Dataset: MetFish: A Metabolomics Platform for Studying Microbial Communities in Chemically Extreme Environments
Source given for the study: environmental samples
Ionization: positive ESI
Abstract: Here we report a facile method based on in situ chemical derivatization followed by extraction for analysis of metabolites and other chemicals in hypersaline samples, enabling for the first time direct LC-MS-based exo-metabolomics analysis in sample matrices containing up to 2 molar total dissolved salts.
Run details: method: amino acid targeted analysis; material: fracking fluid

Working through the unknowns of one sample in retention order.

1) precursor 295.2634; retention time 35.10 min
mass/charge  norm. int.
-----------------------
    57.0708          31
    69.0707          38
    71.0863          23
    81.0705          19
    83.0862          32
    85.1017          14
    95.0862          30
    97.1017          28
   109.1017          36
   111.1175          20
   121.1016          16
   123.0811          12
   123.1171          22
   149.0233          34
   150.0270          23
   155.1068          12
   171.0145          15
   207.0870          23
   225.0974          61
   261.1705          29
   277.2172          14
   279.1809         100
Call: Composition C19H35O2+; not identified further. Confidence 0.99.
Peak formulas, by exact mass: 155.1068 = C9H15O2+ | 123.1171 = C9H15+ | 123.0811 = C8H11O+ | 121.1016 = C9H13+ | 111.1175 = C8H15+ | 109.1017 = C8H13+ | 97.1017 = C7H13+ | 95.0862 = C7H11+ | 85.1017 = C6H13+ | 83.0862 = C6H11+ | 81.0705 = C6H9+ | 71.0863 = C5H11+ | 69.0707 = C5H9+ | 57.0708 = C4H9+

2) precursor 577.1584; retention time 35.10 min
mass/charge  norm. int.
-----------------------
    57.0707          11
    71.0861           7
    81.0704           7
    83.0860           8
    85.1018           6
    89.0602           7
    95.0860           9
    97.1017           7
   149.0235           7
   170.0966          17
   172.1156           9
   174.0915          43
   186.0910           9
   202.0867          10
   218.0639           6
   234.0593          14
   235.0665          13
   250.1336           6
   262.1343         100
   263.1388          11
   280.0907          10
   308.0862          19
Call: Small ions: 97.1017 C7H13+, 95.0860 C7H11+, 89.0602 C4H9O2+, 85.1018 C6H13+, 83.0860 C6H11+, 81.0704 C6H9+, 71.0861 C5H11+, 57.0707 C4H9+. Formula: undetermined. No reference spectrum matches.

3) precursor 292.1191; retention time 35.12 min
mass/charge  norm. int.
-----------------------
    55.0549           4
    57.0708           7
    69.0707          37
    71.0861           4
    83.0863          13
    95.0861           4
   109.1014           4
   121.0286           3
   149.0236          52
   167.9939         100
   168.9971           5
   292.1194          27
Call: C16H22NS2+; most likely C16H21NS2 as [M+H]+. No structure assigned. Confidence 0.87.
Peak formulas, by exact mass: 292.1194 = C16H22NS2+ (precursor) | 167.9939 = C7H6NS2+ | 83.0863 = C6H11+ | 71.0861 = C5H11+ | 69.0707 = C5H9+ | 57.0708 = C4H9+

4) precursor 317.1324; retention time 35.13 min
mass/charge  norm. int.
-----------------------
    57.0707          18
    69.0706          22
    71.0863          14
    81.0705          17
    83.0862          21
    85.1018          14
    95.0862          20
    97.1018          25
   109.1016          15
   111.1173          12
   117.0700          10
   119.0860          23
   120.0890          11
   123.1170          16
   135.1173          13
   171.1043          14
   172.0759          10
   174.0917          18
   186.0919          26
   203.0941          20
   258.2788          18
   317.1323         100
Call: Best ion formula, uncertain: C17H21N2O2S+. This spectrum alone may not be enough to confirm it. Confidence 0.63.
Peak formulas, by exact mass: 317.1323 = C17H21N2O2S+ (precursor) | 186.0919 = C12H12NO+ | 172.0759 = C11H10NO+ | 135.1173 = C10H15+ | 123.1170 = C9H15+ | 119.0860 = C9H11+ | 117.0700 = C9H9+ | 111.1173 = C8H15+ | 109.1016 = C8H13+ | 97.1018 = C7H13+ | 95.0862 = C7H11+ | 85.1018 = C6H13+ | 83.0862 = C6H11+ | 81.0705 = C6H9+ | 71.0863 = C5H11+ | 69.0706 = C5H9+ | 57.0707 = C4H9+

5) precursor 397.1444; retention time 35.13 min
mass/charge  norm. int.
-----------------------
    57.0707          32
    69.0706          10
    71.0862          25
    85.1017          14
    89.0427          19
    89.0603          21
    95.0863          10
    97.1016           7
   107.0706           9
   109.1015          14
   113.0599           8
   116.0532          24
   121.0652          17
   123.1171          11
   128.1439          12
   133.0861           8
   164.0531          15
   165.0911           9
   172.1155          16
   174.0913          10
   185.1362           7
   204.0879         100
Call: Small ions: 128.1439 C8H18N+, 123.1171 C9H15+, 121.0652 C8H9O+, 109.1015 C8H13+, 107.0706 C4H11O3+, 97.1016 C7H13+, 95.0863 C7H11+, 89.0603 C4H9O2+, 85.1017 C6H13+, 71.0862 C5H11+, 69.0706 C5H9+, 57.0707 C4H9+. Often a marker: 89.0603 (polyethylene glycol unit); isomers are possible. Tentative formulas, best first: C18H25N2O6S+, score 0.11. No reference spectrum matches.

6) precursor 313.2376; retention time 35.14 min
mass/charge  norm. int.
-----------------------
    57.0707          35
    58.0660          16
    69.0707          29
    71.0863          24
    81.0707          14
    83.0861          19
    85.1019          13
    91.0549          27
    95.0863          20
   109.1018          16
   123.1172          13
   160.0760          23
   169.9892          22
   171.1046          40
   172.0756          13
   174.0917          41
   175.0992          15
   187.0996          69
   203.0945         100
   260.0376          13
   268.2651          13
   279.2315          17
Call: Best ion formula, uncertain: C18H33O4+.

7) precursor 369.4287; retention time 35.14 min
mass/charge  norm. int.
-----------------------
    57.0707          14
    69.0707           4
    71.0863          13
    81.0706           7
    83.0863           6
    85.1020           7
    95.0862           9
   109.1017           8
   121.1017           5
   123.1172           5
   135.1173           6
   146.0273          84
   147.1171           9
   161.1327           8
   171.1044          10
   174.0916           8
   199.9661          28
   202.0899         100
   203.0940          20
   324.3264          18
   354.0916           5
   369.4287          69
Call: Small ions: 161.1327 C12H17+, 147.1171 C11H15+, 135.1173 C10H15+, 123.1172 C9H15+, 109.1017 C8H13+, 95.0862 C7H11+, 85.1020 C6H13+, 83.0863 C6H11+, 81.0706 C6H9+, 71.0863 C5H11+, 57.0707 C4H9+. Formula: undetermined. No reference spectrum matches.

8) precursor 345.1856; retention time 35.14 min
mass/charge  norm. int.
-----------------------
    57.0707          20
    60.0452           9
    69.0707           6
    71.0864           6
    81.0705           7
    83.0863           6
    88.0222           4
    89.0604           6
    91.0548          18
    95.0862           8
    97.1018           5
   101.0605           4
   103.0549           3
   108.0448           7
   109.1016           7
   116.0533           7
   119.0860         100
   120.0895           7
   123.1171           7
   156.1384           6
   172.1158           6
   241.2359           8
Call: Small ions: 123.1171 C9H15+, 119.0860 C9H11+, 109.1016 C8H13+, 108.0448 C6H6NO+, 95.0862 C7H11+, 91.0548 C7H7+, 89.0604 C4H9O2+, 83.0863 C6H11+, 81.0705 C6H9+, 71.0864 C5H11+, 69.0707 C5H9+, 60.0452 C2H6NO+, 57.0707 C4H9+. Often a marker: 91.0548 (benzyl or tropylium); isomers are possible. Tentative formulas, best first: C16H29N2O4S+, score 0.09. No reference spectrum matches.

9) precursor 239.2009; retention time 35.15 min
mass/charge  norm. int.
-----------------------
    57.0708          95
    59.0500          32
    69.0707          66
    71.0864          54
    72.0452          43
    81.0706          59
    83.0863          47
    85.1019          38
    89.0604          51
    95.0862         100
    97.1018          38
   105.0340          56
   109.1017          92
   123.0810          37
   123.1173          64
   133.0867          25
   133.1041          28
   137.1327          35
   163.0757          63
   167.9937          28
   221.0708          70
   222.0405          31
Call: C15H27O2+; most likely C15H26O2 as [M+H]+. No structure assigned. Confidence 0.83.
Peak formulas, by exact mass: 137.1327 = C10H17+ | 123.1173 = C9H15+ | 123.0810 = C8H11O+ | 109.1017 = C8H13+ | 97.1018 = C7H13+ | 95.0862 = C7H11+ | 85.1019 = C6H13+ | 83.0863 = C6H11+ | 81.0706 = C6H9+ | 71.0864 = C5H11+ | 69.0707 = C5H9+ | 59.0500 = C3H7O+ | 57.0708 = C4H9+

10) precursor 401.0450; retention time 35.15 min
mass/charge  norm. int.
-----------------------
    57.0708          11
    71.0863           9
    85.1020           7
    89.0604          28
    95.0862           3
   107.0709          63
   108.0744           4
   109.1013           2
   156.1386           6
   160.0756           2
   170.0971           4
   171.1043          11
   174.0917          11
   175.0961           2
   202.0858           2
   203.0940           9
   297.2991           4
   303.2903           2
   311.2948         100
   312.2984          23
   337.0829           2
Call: Best ion formula, uncertain: C19H17N2O2S3+. A better scan would help confirm this. Some main peaks are unassigned, so the spectrum may be mixed.

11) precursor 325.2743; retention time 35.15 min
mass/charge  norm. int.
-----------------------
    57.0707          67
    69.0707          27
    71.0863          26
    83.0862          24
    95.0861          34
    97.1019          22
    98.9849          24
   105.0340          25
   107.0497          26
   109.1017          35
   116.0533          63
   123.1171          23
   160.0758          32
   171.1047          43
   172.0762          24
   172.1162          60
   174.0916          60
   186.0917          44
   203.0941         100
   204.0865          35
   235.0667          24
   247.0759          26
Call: C20H37O3+; most likely C20H36O3 as [M+H]+. No structure assigned.

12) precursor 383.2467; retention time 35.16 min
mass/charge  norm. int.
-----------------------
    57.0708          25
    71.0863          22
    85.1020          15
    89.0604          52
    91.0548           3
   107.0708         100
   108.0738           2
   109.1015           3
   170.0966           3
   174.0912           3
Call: Tentatively 2-(2-tetradecoxyethoxy)ethyl hydrogen sulfate, CCCCCCCCCCCCCCOCCOCCOS(=O)(=O)O or a related isomer (C18H38O6S, [M+H]+). Confidence 0.51.
Candidates for C18H38O6S [M+H]+, with the chance of each: 2-(2-tetradecoxyethoxy)ethyl hydrogen sulfate, CCCCCCCCCCCCCCOCCOCCOS(=O)(=O)O 0.38 | none of these 0.62
Peak formulas, by exact mass: 107.0708 = C4H11O3+ | 89.0604 = C4H9O2+ | 85.1020 = C6H13+ | 71.0863 = C5H11+ | 57.0708 = C4H9+

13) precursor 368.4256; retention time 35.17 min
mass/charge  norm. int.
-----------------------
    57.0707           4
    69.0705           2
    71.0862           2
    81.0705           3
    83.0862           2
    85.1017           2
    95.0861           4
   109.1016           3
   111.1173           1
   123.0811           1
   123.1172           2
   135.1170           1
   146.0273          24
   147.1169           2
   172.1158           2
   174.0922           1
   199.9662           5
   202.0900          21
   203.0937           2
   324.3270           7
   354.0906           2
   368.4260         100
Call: Small ions: 147.1169 C11H15+, 135.1170 C10H15+, 123.1172 C9H15+, 123.0811 C8H11O+, 111.1173 C8H15+, 109.1016 C8H13+, 95.0861 C7H11+, 85.1017 C6H13+, 83.0862 C6H11+, 81.0705 C6H9+, 71.0862 C5H11+, 69.0705 C5H9+, 57.0707 C4H9+. Formula: undetermined. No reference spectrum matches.

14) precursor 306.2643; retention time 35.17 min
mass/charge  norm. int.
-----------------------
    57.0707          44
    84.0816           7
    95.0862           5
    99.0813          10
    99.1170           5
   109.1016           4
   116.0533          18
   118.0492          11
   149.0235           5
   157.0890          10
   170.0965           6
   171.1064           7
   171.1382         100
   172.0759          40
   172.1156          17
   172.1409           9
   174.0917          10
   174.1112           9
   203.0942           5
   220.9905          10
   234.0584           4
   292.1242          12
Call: Best ion formula, uncertain: C16H36NO4+. Some main peaks are unassigned, so the spectrum may be mixed.

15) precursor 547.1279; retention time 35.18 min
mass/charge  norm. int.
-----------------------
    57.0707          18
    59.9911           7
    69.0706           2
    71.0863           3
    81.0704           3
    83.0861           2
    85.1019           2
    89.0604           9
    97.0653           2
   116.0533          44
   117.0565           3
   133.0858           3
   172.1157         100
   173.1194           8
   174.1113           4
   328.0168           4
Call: Small ions: 89.0604 C4H9O2+, 57.0707 C4H9+. Formula: undetermined. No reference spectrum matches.

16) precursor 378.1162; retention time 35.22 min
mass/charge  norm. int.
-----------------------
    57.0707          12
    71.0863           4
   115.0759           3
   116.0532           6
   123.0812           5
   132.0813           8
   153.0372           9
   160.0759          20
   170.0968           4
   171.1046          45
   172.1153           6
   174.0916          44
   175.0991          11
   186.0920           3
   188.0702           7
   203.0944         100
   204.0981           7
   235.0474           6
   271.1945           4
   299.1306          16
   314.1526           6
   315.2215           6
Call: Small ions: 132.0813 C9H10N+, 57.0707 C4H9+. Formula: undetermined. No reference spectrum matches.

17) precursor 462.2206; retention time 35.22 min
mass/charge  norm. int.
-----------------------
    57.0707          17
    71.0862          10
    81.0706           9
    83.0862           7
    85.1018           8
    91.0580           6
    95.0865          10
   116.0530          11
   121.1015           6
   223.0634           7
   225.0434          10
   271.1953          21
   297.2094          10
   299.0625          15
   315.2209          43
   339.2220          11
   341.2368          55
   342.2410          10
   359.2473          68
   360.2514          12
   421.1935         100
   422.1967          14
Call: Small ions: 121.1015 C9H13+, 95.0865 C7H11+, 85.1018 C6H13+, 83.0862 C6H11+, 81.0706 C6H9+, 71.0862 C5H11+, 57.0707 C4H9+. Formula: undetermined. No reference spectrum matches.

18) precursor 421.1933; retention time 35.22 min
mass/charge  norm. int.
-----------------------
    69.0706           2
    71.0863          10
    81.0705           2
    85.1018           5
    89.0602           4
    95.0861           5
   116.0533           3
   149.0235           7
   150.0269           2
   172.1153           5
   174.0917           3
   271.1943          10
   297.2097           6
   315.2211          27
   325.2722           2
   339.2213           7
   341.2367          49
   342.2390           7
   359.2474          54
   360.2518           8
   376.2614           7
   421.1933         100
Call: Losses from the precursor: SO3 to 341.2367. Small ions: 95.0861 C7H11+, 89.0602 C4H9O2+, 85.1018 C6H13+, 71.0863 C5H11+. Formula: undetermined. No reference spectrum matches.

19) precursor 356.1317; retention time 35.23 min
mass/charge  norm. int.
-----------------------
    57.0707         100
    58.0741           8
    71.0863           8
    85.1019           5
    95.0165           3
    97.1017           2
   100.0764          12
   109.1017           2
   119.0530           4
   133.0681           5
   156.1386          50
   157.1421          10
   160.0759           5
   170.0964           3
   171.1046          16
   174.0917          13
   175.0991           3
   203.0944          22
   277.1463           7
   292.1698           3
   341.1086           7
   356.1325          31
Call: C20H22NO3S+; most likely C20H21NO3S as [M+H]+. No structure assigned. A better scan would help confirm this. Confidence 0.82.
Peak formulas, by exact mass: 356.1325 = C20H22NO3S+ (precursor) | 203.0944 = C12H13NO2+• | 160.0759 = C10H10NO+ | 133.0681 = C6H13OS+ | 100.0764 = C5H10NO+ | 85.1019 = C6H13+ | 71.0863 = C5H11+ | 57.0707 = C4H9+

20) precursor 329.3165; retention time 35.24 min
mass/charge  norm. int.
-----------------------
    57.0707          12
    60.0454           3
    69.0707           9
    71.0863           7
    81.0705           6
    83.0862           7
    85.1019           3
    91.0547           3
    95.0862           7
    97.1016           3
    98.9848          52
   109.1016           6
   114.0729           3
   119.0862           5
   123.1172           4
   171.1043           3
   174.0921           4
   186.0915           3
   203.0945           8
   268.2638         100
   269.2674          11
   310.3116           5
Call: C19H41N2O2+; most likely C19H40N2O2 as [M+H]+. No structure assigned. Class: Fatty Acyls. Confidence 0.86.
Candidates for C19H40N2O2 [M+H]+, with the chance of each: N,N-dimethyl-3-(tetradecanoylamino)propan-1-amine oxide, CCCCCCCCCCCCCC(=O)NCCC[N+](C)(C)[O-] 0.43 | none of these 0.57
Peak formulas, by exact mass: 268.2638 = C17H34NO+ (loss of C2H7NO) | 123.1172 = C9H15+ | 119.0862 = C9H11+ | 109.1016 = C8H13+ | 95.0862 = C7H11+ | 83.0862 = C6H11+ | 81.0705 = C6H9+ | 71.0863 = C5H11+ | 69.0707 = C5H9+ | 57.0707 = C4H9+

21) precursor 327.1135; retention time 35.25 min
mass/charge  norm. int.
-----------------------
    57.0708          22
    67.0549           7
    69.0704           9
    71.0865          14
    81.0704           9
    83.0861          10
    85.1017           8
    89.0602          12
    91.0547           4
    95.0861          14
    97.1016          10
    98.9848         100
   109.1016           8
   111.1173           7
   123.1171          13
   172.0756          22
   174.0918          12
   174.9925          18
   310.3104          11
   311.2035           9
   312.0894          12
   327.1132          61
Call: Small ions: 123.1171 C9H15+, 111.1173 C8H15+, 109.1016 C8H13+, 97.1016 C7H13+, 95.0861 C7H11+, 89.0602 C4H9O2+, 85.1017 C6H13+, 83.0861 C6H11+, 81.0704 C6H9+, 71.0865 C5H11+, 69.0704 C5H9+, 67.0549 C5H7+, 57.0708 C4H9+. Formula: undetermined. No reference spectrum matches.

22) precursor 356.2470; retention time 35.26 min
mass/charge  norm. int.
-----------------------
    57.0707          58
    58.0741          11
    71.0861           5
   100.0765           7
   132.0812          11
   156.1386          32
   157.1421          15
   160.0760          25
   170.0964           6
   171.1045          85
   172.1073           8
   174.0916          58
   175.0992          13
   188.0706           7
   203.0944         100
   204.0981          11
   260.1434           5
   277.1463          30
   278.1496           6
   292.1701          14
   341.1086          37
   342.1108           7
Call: Small ions: 132.0812 C9H10N+, 100.0765 C5H10NO+, 71.0861 C5H11+, 57.0707 C4H9+. Formula: undetermined. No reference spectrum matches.
